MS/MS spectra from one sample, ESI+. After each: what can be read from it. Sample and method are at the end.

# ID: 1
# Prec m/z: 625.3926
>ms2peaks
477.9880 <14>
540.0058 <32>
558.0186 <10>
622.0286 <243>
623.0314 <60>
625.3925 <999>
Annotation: Ion formula C32H58NaO10+; adduct and structure open. Another ion of the same compound would help confirm this. Elutes at 6.7 min.

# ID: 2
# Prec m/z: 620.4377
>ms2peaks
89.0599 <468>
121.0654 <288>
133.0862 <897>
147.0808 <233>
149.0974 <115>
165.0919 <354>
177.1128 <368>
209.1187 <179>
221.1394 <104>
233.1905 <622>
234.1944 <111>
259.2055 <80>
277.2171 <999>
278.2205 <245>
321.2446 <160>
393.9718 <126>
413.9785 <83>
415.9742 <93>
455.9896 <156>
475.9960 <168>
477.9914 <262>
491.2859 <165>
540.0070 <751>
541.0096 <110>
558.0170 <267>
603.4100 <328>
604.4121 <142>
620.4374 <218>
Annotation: [M+NH4]+ of C32H58O10; best candidate, uncertain: Igepal CA, CC(C)(C)CC(C)(C)c1ccc(OCCOCCOCCOCCOCCOCCOCCOCCOCCO)cc1. Class: Benzene and substituted derivatives. Elutes at 6.7 min.
Peaks: 89.0599 C4H9O2+; 121.0654 C8H9O+; 133.0862 C6H13O3+; 147.0808 C10H11O+; 149.0974 C10H13O+; 165.0919 C10H13O2+; 177.1128 C8H17O4+; 209.1187 C12H17O3+; 221.1394 C10H21O5+; 233.1905 C16H25O+; 259.2055 C18H27O+; 277.2171 C18H29O2+; 321.2446 C20H33O3+; 491.2859 C24H43O10+; 603.4100 C32H59O10+ (loss of NH3); 620.4374 precursor
Chance of each structure for C32H58O10 [M+NH4]+: Igepal CA, CC(C)(C)CC(C)(C)c1ccc(OCCOCCOCCOCCOCCOCCOCCOCCOCCO)cc1 (0.51); CCCCCCCCc1ccc(OCCOCCOCCOCCOCCOCCOCCOCCOCCO)cc1 (0.13); CC(C)CCCCCc1ccc(OCCOCCOCCOCCOCCOCCOCCOCCOCCO)cc1 (0.04); something else (0.32)

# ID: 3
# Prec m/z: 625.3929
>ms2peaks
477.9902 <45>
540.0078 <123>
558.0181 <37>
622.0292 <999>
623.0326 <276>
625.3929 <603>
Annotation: Ion formula C32H58NaO10+; adduct and structure open. Another ion of the same compound would help confirm this. Much of the strong signal is not assigned to this ion. Elutes at 6.7 min.

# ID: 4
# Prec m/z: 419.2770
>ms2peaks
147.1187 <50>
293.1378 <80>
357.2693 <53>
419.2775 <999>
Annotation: Best ion formula, uncertain: C23H40NaO5+. A better scan would help confirm this. Elutes at 6.9 min.

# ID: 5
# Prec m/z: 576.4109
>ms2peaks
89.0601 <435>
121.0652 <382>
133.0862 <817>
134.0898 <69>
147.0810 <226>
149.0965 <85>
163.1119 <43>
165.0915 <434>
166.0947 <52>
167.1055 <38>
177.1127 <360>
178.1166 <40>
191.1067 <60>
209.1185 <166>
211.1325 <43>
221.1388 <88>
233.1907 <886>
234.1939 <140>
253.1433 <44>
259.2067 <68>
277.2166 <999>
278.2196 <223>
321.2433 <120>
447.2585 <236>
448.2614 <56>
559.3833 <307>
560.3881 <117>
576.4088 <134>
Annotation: [M+NH4]+ of C30H54O9; best candidate, uncertain: Anapoe-X-114, CC(C)(C)CC(C)(C)c1ccc(OCCOCCOCCOCCOCCOCCOCCOCCO)cc1. Elutes at 6.7 min.
Peaks: 89.0601 C4H9O2+; 121.0652 C8H9O+; 133.0862 C6H13O3+; 147.0810 C10H11O+; 149.0965 C10H13O+; 163.1119 C11H15O+; 165.0915 C10H13O2+; 177.1127 C8H17O4+; 191.1067 C12H15O2+; 209.1185 C12H17O3+; 211.1325 C12H19O3+; 221.1388 C10H21O5+; 233.1907 C16H25O+; 253.1433 C14H21O4+; 259.2067 C18H27O+; 277.2166 C18H29O2+; 447.2585 C22H39O9+; 559.3833 C30H55O9+ (loss of NH3); 576.4088 precursor
Chance of each structure for C30H54O9 [M+NH4]+: Anapoe-X-114, CC(C)(C)CC(C)(C)c1ccc(OCCOCCOCCOCCOCCOCCOCCOCCO)cc1 (0.51); CCCCCCCCc1ccc(OCCOCCOCCOCCOCCOCCOCCOCCO)cc1 (0.11); something else (0.38)

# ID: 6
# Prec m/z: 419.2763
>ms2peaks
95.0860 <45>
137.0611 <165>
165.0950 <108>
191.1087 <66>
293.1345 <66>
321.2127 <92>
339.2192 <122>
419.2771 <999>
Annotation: Best ion formula, uncertain: C23H40NaO5+. A better scan would help confirm this. Elutes at 7.1 min.

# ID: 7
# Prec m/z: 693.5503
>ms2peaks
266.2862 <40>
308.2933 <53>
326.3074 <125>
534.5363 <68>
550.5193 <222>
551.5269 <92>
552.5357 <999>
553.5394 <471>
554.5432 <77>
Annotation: A weak lead: PE-Cer 35:0;O3, C37H77N2O7P, [M+H]+. Elutes at 7.4 min.
Peaks: 326.3074 C20H40NO2+; 550.5193 C35H68NO3+; 552.5357 C35H70NO3+

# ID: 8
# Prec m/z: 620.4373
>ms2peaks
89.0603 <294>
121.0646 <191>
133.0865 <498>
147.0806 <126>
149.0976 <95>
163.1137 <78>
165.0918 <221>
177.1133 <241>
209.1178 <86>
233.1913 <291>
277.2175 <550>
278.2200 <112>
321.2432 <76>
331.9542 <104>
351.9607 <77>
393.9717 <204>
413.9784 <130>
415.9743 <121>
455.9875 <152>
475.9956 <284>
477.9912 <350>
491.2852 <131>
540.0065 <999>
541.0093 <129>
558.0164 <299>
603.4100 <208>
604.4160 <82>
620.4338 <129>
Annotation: Ion formula C32H62NO10+; adduct and structure open. Much of the strong signal is not assigned to this ion. Elutes at 6.7 min.

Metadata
Sample origin: Homo sapiens
Acquired on: maXis
Preparation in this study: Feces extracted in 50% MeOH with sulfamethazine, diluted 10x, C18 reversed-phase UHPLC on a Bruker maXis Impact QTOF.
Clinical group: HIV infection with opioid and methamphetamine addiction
Extract: 50% methanol
Method: C18 RP-UHPLC, Bruker maXis Impact
Treatment: with buffer
Material: feces
Data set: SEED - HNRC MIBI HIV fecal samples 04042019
